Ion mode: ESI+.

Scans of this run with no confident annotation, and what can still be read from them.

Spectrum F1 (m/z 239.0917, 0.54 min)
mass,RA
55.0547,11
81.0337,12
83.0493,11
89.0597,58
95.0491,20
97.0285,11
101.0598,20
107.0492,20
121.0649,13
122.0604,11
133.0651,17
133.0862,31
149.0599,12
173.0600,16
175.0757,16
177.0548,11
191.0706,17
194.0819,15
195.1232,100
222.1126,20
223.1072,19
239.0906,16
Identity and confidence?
C12H15O5+; most likely C12H14O5 as [M+H]+. No structure assigned.
Structure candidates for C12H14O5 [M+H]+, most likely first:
  OC1=CC=CC2(O)C3OC3COCC3OC3C12 0.04
  O=C1C=CC2(CO)C3CC4CC2(C1)OC(O4)O3 0.04
  OC1=C2CC(O)(C=C1)C1OC1COCC1OC21 0.03
  something else 0.89
Assigned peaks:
  55.0547 = C4H7+
  81.0337 = C5H5O+
  83.0493 = C5H7O+
  89.0597 = C4H9O2+
  95.0491 = C6H7O+
  97.0285 = C5H5O2+
  101.0598 = C5H9O2+
  107.0492 = C7H7O+
  121.0649 = C8H9O+
  133.0651 = C9H9O+
  149.0599 = C9H9O2+ (C3H6O3 lost)
  173.0600 = C11H9O2+ (CH6O3 lost)
  175.0757 = C11H11O2+ (CH2O2 + H2O lost)
  177.0548 = C10H9O3+ (C2H6O2 lost)
  191.0706 = C11H11O3+ (CH4O2 lost)
  239.0906 = precursor

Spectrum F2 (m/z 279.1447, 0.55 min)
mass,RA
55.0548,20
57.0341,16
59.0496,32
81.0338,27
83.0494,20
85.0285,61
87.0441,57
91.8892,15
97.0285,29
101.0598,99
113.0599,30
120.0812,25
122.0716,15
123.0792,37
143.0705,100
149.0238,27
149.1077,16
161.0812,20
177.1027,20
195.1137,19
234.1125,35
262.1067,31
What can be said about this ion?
Fragments with one fitting formula: 161.0812 C7H13O4+, 149.1077 C9H13N2+, 143.0705 C7H11O3+, 122.0716 C6H8N3+, 120.0812 C8H10N+, 113.0599 C6H9O2+, 101.0598 C5H9O2+, 87.0441 C4H7O2+, 85.0285 C4H5O2+, 83.0494 C5H7O+, 59.0496 C3H7O+. Possible markers: 120.0812 (phenylalanine immonium). Formula: undetermined. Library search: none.

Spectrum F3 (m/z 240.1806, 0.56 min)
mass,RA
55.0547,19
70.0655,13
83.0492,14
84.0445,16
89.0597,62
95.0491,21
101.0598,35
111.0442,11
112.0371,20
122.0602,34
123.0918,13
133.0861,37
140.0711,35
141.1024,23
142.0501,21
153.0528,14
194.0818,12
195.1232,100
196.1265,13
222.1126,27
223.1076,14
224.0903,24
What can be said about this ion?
Best ion formula, uncertain: C10H26NO5+.
Structure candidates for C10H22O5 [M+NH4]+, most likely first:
  3,6,9,12-Tetraoxatetradecan-1-ol, CCOCCOCCOCCOCCO 0.11
  something else 0.89
Assigned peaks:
  55.0547 = C4H7+
  83.0492 = C5H7O+
  89.0597 = C4H9O2+
  95.0491 = C6H7O+
  101.0598 = C5H9O2+
  111.0442 = C6H7O2+
  195.1232 = C8H19O5+ (C2H7N lost)

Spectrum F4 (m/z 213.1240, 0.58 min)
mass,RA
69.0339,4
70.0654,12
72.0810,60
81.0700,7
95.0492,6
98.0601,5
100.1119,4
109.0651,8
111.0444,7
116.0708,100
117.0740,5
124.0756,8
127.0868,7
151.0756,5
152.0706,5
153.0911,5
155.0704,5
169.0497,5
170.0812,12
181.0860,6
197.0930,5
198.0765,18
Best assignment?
Best ion formula, uncertain: C10H17N2O3+. Likely class: Carboxylic acids and derivatives.
Assigned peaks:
  69.0339 = C4H5O+
  70.0654 = C4H8N+
  72.0810 = C4H10N+
  81.0700 = C6H9+
  95.0492 = C6H7O+
  98.0601 = C5H8NO+
  100.1119 = C6H14N+
  109.0651 = C7H9O+
  111.0444 = C6H7O2+
  116.0708 = C5H10NO2+ (C5H7NO lost)
  124.0756 = C7H10NO+ (C3H7NO2 lost)
  127.0868 = C6H11N2O+ (C4H6O2 lost)
  151.0756 = C9H11O2+ (CH6N2O lost)
  152.0706 = C8H10NO2+ (C2H7NO lost)
  153.0911 = C9H13O2+ (CH4N2O lost)
  155.0704 = C8H11O3+ (C2H6N2 lost)
  170.0812 = C8H12NO3+ (C2H5N lost)
  197.0930 = C9H13N2O3+ (CH4 lost)

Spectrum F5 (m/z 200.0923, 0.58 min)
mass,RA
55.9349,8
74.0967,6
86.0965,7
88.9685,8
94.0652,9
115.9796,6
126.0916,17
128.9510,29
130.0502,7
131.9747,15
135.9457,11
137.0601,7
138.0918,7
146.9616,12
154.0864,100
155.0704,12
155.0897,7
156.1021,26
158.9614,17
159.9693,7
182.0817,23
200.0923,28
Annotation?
Best ion formula, uncertain: C9H14NO4+. Likely class: Carboxylic acids and derivatives.
Assigned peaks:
  86.0965 = C5H12N+
  94.0652 = C6H8N+
  126.0916 = C7H12NO+ (C2H2O3 lost)
  130.0502 = C5H8NO3+ (C4H6O lost)
  137.0601 = C8H9O2+ (CH5NO2 lost)
  138.0918 = C8H12NO+ (CH2O3 lost)
  154.0864 = C8H12NO2+ (CH2O2 lost)
  155.0704 = C8H11O3+ (CH3NO lost)
  156.1021 = C8H14NO2+ (CO2 lost)
  182.0817 = C9H12NO3+ (H2O lost)
  200.0923 = precursor

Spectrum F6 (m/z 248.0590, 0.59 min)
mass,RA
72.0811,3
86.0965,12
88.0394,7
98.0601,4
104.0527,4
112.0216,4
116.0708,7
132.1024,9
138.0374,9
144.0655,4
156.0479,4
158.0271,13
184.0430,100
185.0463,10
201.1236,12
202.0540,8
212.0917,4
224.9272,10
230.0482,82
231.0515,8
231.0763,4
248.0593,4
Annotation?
C9H14NO5S+; most likely C9H13NO5S as [M+H]+. No structure assigned. Likely class: Carboxylic acids and derivatives.
Structure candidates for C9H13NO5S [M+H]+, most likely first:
  CSCCC(NC(=O)C=CC(=O)O)C(=O)O 0.33
  C=C(C(=O)O)C(=O)NC(CCSC)C(=O)O (in silico) 0.04
  something else 0.63
Assigned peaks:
  86.0965 = C5H12N+
  88.0394 = C3H6NO2+
  112.0216 = C5H6NS+
  116.0708 = C5H10NO2+
  132.1024 = C6H14NO2+
  138.0374 = C7H8NS+
  144.0655 = C6H10NO3+
  158.0271 = C6H8NO2S+ (C3H6O3 lost)
  184.0430 = C8H10NO2S+ (CH2O2 + H2O lost)
  202.0540 = C8H12NO3S+ (CH2O2 lost)
  230.0482 = C9H12NO4S+ (H2O lost)
  248.0593 = precursor

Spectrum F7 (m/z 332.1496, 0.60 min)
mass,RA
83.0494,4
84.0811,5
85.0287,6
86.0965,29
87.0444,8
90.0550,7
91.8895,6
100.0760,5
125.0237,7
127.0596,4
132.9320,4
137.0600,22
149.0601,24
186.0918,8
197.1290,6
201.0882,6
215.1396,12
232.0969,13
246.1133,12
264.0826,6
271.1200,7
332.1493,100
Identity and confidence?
Best ion formula, uncertain: C18H22NO5+.
Assigned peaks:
  83.0494 = C5H7O+
  84.0811 = C5H10N+
  85.0287 = C4H5O2+
  86.0965 = C5H12N+
  87.0444 = C4H7O2+
  90.0550 = C3H8NO2+
  100.0760 = C5H10NO+
  125.0237 = C6H5O3+
  137.0600 = C8H9O2+
  149.0601 = C9H9O2+
  186.0918 = C12H12NO+
  232.0969 = C13H14NO3+
  246.1133 = C14H16NO3+ (C4H6O2 lost)
  271.1200 = C16H17NO3+•
  332.1493 = precursor

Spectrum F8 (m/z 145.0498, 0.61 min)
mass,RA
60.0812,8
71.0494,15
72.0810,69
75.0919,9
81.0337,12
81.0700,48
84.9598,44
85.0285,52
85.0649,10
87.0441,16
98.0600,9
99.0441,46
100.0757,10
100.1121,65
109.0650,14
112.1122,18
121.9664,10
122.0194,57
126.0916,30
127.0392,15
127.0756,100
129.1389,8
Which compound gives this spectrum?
Best ion formula, uncertain: C6H9O4+. Much of the strong signal is not assigned to this ion.
